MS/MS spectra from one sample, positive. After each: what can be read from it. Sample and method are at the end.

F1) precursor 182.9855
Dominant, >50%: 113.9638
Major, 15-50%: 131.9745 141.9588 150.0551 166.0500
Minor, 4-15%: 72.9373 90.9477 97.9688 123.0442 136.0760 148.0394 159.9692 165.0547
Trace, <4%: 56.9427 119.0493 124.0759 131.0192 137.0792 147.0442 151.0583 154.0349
Likely inorganic or metal-containing ion. Observed at 0.4 min.

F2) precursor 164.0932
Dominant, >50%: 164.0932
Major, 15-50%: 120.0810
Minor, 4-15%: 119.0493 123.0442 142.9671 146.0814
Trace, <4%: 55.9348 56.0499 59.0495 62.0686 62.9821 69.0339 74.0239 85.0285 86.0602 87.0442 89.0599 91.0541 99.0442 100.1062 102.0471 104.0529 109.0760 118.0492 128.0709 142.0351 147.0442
Ion formula probably C7H10N5+. Observed at 0.5 min.

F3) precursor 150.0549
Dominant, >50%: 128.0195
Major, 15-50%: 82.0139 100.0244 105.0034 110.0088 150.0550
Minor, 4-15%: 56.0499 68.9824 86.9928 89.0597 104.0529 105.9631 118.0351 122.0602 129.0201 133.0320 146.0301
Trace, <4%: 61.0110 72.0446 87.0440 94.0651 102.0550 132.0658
Ion formula probably C8H8NO2+. May be an in-source fragment. Much of the strong signal is not assigned to this ion. Observed at 0.4 min.

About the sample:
Species: Homo sapiens
Acquired on: Q Exactive
Study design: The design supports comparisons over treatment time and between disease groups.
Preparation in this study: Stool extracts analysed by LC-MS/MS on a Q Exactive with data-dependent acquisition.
This injection: time: week 2; material: feces; clinical group: ulcerative colitis
Data set: Untargeted Metabolomics Samples UCSD
MassIVE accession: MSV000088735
